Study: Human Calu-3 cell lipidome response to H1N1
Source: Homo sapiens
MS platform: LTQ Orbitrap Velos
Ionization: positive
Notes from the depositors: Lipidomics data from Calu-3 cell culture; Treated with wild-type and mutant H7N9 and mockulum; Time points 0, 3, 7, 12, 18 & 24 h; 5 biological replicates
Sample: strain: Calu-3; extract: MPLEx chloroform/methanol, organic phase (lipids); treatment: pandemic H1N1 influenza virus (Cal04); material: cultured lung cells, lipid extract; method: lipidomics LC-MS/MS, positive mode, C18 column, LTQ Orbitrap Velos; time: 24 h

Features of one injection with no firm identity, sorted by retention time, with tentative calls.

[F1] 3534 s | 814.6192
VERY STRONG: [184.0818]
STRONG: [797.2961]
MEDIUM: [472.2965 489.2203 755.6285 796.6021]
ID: Ion formula probably C44H88NNaO8P+. What was isolated is the M+2 isotope of that ion.

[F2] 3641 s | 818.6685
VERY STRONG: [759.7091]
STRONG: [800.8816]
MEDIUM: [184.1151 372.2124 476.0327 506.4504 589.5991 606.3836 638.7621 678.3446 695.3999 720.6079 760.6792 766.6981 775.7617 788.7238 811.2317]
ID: Ion formula probably C46H93NO8P+. A better scan would help confirm this.

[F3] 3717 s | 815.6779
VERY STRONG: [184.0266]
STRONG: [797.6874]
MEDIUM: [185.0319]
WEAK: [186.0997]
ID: Ion formula probably C47H94N2O6P+. What was isolated is the M+2 isotope of that ion.

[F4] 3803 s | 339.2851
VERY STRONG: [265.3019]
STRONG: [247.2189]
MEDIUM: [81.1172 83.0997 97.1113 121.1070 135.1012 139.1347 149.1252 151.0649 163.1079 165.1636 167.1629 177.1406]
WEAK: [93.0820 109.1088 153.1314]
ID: Fragments with one fitting formula: 135.1012 C6H15O3+. Formula: undetermined. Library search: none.

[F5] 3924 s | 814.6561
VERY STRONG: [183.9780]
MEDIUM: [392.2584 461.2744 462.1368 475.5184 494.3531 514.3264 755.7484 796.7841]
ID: Ion formula probably C47H91NO7P+. What was isolated is the M+2 isotope of that ion.

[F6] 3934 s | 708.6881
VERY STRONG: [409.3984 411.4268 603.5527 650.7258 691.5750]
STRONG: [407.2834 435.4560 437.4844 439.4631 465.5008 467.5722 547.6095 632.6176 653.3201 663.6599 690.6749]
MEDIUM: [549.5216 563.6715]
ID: Ion formula probably C45H90NO4+.

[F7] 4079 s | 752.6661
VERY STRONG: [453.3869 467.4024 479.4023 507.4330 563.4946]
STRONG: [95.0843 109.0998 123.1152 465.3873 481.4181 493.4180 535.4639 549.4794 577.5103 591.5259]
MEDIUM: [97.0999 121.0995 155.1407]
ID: Formula candidates: C46H91NO4P+ (score 0.11, explains 71%). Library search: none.

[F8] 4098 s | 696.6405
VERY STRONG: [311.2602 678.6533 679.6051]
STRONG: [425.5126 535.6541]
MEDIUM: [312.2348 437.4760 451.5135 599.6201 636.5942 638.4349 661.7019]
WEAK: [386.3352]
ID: Likely inorganic or metal-containing ion. Estimated probability 0.65.

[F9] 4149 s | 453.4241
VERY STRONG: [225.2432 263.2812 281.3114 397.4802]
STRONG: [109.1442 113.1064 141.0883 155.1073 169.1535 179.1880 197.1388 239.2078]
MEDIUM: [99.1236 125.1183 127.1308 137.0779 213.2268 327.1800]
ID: Fragments with one fitting formula: 155.1073 C9H15O2+, 113.1064 C6H13N2+. Formula: undetermined. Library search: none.

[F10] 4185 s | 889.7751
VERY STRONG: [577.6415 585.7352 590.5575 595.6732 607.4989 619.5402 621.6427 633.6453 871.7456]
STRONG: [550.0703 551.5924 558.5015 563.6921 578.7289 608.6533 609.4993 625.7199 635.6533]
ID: Ion formula probably C51H106N2O7P+. A better scan would help confirm this.

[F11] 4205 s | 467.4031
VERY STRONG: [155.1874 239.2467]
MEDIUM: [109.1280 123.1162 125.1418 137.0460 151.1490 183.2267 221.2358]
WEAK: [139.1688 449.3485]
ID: Fragments with one fitting formula: 151.1490 C11H19+, 123.1162 C9H15+. Formula: undetermined. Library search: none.

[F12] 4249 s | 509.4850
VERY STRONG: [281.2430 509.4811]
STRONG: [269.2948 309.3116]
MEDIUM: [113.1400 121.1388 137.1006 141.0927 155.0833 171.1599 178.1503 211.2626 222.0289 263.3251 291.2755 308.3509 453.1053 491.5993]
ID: Fragments with one fitting formula: 171.1599 C8H19N4+. Formula: undetermined. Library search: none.

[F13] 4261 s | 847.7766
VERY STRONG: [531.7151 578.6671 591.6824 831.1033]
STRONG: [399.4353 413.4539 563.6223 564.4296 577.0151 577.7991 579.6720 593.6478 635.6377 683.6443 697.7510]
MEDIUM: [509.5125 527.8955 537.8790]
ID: Ion formula probably C54H103O6+. Another ion of the same compound would help confirm this.

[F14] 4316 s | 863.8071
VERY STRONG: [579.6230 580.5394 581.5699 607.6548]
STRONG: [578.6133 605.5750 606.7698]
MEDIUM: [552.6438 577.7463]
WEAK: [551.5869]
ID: Ion formula probably C55H107O6+.

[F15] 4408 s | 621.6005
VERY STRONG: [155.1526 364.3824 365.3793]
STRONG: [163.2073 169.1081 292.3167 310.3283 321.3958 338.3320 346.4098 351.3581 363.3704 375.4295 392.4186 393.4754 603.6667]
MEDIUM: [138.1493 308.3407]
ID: Fragments with one fitting formula: 169.1081 C7H13N4O+. Formula: undetermined. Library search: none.

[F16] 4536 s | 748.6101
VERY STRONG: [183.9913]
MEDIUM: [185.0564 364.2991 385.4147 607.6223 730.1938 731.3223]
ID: Ion formula probably C42H85NO7P+. What was isolated is the M+2 isotope of that ion. Estimated probability 0.54.

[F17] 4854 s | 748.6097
VERY STRONG: [184.0391 [C11H6NO2+]]
MEDIUM: [185.0991 364.3846 385.3006 688.4431 729.9529 730.6785 731.6456]
ID: Ion formula probably C45H82NO7+. A better scan would help confirm this. Estimated probability 0.69.

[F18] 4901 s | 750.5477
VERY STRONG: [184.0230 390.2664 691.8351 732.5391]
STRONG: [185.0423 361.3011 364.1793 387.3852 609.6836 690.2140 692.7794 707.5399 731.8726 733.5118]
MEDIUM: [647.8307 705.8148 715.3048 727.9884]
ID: Precursor loses H2O to 732.5391, HNCO to 707.5399. Formula: undetermined. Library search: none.

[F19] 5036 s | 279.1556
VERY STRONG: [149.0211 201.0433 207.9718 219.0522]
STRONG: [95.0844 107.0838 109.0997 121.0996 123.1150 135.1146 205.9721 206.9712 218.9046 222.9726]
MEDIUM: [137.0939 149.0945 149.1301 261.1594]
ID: Formula: undetermined. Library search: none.

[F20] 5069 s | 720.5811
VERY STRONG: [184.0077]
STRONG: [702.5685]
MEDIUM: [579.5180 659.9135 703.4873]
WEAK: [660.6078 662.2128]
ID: Precursor loses H2O to 702.5685. Formula candidates: C40H84NO5P2+ (score 0.15, explains 54%). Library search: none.

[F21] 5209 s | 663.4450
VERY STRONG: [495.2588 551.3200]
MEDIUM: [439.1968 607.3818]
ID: Precursor loses C4H8 to 607.3818. Formula candidates: C38H63O9+ (score 0.32, explains 100%). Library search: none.

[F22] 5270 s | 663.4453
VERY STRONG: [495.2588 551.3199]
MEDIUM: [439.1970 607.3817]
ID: Precursor loses C4H8 to 607.3817. Formula candidates: C38H63O9+ (score 0.52, explains 96%). Top candidate: [M+H]+ of C38H62O9. If C38H63O9+: fragment formulas: 607.3817 C34H55O9+, 551.3199 C30H47O9+, 495.2588 C26H39O9+, 439.1970 C22H31O9+. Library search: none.

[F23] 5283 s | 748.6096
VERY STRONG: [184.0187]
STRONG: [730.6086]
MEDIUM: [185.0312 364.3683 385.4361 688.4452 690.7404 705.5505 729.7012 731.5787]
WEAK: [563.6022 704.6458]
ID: Ion formula probably C45H82NO7+.
